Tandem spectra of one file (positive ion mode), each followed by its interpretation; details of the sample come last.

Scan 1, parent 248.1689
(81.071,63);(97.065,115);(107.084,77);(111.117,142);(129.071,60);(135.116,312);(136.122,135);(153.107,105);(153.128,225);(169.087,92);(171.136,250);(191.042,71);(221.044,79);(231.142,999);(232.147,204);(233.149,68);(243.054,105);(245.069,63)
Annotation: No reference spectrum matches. No confident formula. Low-mass fragments fit 111.117 C8H15+. Retention time: 5.6 min.

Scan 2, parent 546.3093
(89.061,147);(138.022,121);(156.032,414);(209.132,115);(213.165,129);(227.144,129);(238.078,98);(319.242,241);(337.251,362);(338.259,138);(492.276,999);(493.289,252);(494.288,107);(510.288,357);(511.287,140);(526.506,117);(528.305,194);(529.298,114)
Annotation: Ion formula C27H48NO8S+; adduct and structure open. A better scan would help confirm this. Retention time: 5.6 min.

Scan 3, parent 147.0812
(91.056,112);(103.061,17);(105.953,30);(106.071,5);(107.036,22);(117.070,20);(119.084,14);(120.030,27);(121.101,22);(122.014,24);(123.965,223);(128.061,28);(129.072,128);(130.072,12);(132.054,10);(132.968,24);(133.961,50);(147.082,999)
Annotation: Likely formula C10H10O ([M+H]+, ion C10H11O+). Retention time: 5.6 min.

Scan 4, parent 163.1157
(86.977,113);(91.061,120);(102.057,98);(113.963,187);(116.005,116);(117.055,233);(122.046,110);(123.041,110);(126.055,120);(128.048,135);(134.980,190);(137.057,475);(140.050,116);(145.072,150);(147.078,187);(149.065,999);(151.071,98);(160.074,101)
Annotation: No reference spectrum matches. No confident formula. Retention time: 5.7 min.

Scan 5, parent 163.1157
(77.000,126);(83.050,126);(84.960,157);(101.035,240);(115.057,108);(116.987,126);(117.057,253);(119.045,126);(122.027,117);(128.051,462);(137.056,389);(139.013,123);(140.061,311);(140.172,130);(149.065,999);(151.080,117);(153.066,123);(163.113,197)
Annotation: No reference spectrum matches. No confident formula. Retention time: 5.7 min.

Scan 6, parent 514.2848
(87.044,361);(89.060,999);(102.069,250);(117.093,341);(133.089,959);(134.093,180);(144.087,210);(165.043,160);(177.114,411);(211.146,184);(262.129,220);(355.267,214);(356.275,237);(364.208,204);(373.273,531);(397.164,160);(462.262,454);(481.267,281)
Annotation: Best ion formula, uncertain: C26H44NO7S+. A better scan would help confirm this. Retention time: 5.7 min.

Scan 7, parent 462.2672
(121.104,67);(126.021,164);(149.132,53);(159.116,84);(171.116,97);(199.145,80);(201.167,77);(209.131,125);(210.136,55);(225.169,57) [C14H25S+];(227.146,80);(241.194,63);(295.243,90) [C22H31+];(319.246,158) [C21H35S+];(337.253,610) [C24H33O+];(338.265,55);(339.262,110);(462.268,999) [precursor]
Annotation: Best ion formula, uncertain: C26H40NO4S+. Estimated probability 0.80. Retention time: 5.7 min.

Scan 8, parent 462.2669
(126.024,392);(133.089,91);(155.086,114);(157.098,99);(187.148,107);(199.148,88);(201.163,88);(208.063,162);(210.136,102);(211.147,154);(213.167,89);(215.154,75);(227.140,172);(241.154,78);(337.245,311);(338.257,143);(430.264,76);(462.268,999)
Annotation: Ion formula C26H40NO4S+; adduct and structure open. A better scan would help confirm this. Retention time: 5.8 min.

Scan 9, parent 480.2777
(107.087,80) [C8H11+];(117.019,78) [C4H5O4+];(173.131,99);(185.137,81) [C11H21S+];(208.067,105);(223.060,89);(225.159,99);(319.240,114);(322.093,74);(322.401,92);(337.252,128);(362.126,80);(390.311,87);(401.135,90);(462.268,999) [C26H40NO4S+ (H2O lost)];(463.268,154);(464.270,135);(480.277,258) [precursor]
Annotation: Best ion formula, uncertain: C26H42NO5S+. Estimated probability 0.55. Retention time: 5.8 min.

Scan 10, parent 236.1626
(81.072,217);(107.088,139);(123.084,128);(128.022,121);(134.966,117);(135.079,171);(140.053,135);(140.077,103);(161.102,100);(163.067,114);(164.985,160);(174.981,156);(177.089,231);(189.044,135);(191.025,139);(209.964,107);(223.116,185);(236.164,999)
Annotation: Best ion formula, uncertain: C12H23NNaO2+. This ion alone may not settle the call. Much of the strong signal is not assigned to this ion. Retention time: 5.8 min.

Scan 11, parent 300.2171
(127.110,14);(128.071,564) [C6H10NO2+];(142.087,188) [C7H12NO2+];(142.179,14);(143.090,21);(153.032,14);(168.147,14);(179.044,14);(186.017,13);(188.093,401) [C8H14NO4+];(189.093,26);(222.026,15);(243.058,19);(254.209,77);(255.218,19);(278.134,13);(281.179,14);(300.218,999) [precursor]
Annotation: Best ion formula, uncertain: C16H30NO4+. A better scan would help confirm this. Estimated probability 0.82. Retention time: 5.8 min.

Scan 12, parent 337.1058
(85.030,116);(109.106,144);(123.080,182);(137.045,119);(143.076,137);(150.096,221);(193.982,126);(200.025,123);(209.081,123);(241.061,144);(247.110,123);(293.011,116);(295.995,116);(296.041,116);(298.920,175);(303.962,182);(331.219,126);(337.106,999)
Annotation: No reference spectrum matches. No confident formula. Low-mass fragments fit 85.030 C4H5O2+. Retention time: 5.8 min.

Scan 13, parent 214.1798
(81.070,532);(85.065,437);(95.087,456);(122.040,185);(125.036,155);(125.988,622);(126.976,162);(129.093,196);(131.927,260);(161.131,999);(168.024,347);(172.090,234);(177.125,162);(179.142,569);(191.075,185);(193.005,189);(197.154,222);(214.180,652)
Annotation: Ion formula C12H24NO2+; adduct and structure open. Much of the strong signal is not assigned to this ion. Retention time: 5.9 min.

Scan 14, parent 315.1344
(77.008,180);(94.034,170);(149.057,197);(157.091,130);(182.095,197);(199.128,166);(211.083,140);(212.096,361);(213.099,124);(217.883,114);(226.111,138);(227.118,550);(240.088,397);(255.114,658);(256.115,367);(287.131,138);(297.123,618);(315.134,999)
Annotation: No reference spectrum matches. No confident formula. Mass differences fit C2H4O2 to 255.114. Retention time: 5.9 min.

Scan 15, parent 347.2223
(121.067,148);(129.069,27);(133.103,37);(143.087,51);(147.082,50) [C10H11O+];(149.098,34);(163.111,53);(171.117,29) [C13H15+];(173.098,32);(175.112,54) [C12H15O+];(211.113,31);(211.148,28) [C16H19+];(269.190,33);(293.191,47) [C21H25O+ (3 H2O lost)];(311.202,122) [C21H27O2+ (2 H2O lost)];(329.212,207) [C21H29O3+ (H2O lost)];(330.214,51);(347.223,999) [precursor]
Annotation: Tentatively Corticosterone, CC12CCC(=O)C=C1CCC1C2C(O)CC2(C)C(C(=O)CO)CCC12 (C21H30O4, [M+H]+). Estimated probability 0.56. Retention time: 5.9 min.
Candidates for C21H30O4 [M+H]+, with the chance of each: Corticosterone, CC12CCC(=O)C=C1CCC1C2C(O)CC2(C)C(C(=O)CO)CCC12: 56%; 21-Deoxycortisol, CC(=O)C1(O)CCC2C3CCC4=CC(=O)CCC4(C)C3C(O)CC21C: 10%; 11alpha,15alpha-Dihydroxypregn-4-ene-3,20-dione, CC(=O)C1CC(O)C2C3CCC4=CC(=O)CCC4(C)C3C(O)CC12C: 7%; not listed: 27%

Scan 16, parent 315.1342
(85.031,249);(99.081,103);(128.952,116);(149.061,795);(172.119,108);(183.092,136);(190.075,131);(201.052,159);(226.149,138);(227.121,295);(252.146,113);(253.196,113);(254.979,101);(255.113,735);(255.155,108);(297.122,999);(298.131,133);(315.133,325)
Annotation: Best ion formula, uncertain: C17H19N2O4+. Retention time: 5.9 min.

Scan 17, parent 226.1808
(79.054,15) [C6H7+];(81.070,62) [C6H9+];(83.086,23) [C6H11+];(95.085,19);(97.069,26);(97.103,36) [C7H13+];(107.086,34) [C8H11+];(110.096,15) [C7H12N+];(121.100,28);(163.149,102) [C12H19+ (CH5NO2 lost)];(173.136,45);(180.177,133);(181.162,55);(182.167,19);(198.186,83) [C12H24NO+ (CO lost)];(208.171,125) [C13H22NO+ (H2O lost)];(209.154,42) [C13H21O2+ (NH3 lost)];(226.181,999) [precursor]
Annotation: Ion formula C13H24NO2+; adduct and structure open. Estimated probability 0.99. Retention time: 5.9 min.

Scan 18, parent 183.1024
(81.034,66) [C5H5O+];(90.014,38);(98.972,43);(99.045,854) [C5H7O2+ (C5H8O lost)];(100.017,42);(100.046,62);(117.031,36);(127.040,999) [C6H7O3+ (C4H8 lost)];(128.044,50);(139.009,118);(141.961,127);(156.141,96);(157.016,79);(159.055,62);(159.972,200);(164.986,183);(165.992,35);(169.006,36)
Annotation: Best ion formula, uncertain: C10H15O3+. May be an in-source fragment. Estimated probability 0.75. Retention time: 5.9 min.

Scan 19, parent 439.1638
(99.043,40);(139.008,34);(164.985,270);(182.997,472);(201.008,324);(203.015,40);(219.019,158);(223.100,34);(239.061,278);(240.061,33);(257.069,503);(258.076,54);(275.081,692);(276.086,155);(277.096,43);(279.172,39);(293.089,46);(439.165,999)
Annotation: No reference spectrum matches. Candidate ion formulas, none certain: C19H27N4O6S+ 0.10. Retention time: 5.9 min.

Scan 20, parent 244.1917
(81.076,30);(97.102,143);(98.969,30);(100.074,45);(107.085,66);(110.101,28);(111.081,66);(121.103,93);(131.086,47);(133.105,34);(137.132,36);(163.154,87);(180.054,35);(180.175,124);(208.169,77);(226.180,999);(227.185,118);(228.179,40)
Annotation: Ion formula C13H26NO3+; adduct and structure open. Retention time: 5.9 min.

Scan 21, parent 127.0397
(81.034,185) [C5H5O+ (CH2O2 lost)];(82.039,20);(84.961,200);(99.045,999) [C5H7O2+ (CO lost)];(100.047,80);(102.970,25);(111.994,25);(113.029,27);(127.039,112) [precursor]
Annotation: Best ion formula, uncertain: C6H7O3+. A better scan would help confirm this. Estimated probability 0.80. Retention time: 5.9 min.

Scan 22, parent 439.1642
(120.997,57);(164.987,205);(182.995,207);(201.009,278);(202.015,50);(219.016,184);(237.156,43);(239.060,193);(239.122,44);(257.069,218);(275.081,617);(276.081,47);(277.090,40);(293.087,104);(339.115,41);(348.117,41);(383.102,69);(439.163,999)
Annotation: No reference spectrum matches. Candidate ion formulas, none certain: C19H27N4O6S+ 0.10. Retention time: 6.0 min.

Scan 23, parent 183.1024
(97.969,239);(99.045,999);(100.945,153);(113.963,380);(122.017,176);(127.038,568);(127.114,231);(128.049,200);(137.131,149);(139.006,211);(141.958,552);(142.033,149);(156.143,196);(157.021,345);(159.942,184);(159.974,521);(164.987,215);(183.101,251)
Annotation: Ion formula C10H15O3+; adduct and structure open. A better scan would help confirm this. Much of the strong signal is not assigned to this ion. Retention time: 6.0 min.

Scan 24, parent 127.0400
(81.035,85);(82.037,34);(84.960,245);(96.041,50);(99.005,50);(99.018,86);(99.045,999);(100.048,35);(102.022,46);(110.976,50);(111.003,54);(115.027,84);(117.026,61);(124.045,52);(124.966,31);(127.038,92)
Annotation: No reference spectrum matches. No confident formula. Mass differences fit CO to 99.045. Low-mass fragments fit 99.045 C5H7O2+. Retention time: 6.0 min.

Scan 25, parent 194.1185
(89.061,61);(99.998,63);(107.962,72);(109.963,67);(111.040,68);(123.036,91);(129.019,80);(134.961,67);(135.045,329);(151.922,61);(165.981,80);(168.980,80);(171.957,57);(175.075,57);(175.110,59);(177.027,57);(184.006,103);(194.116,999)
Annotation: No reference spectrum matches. No confident formula. Mass differences fit C3H9N to 135.045. Low-mass fragments fit 89.061 C4H9O2+. Possible markers: 89.061 (polyethylene glycol unit). Retention time: 6.0 min.

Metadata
Species: Mus musculus
Acquired on: maXis 4G
Preparation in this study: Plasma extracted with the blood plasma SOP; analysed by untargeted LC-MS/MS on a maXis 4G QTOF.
Group: germ-free mouse
Data set: Nobel twin study blood plasma
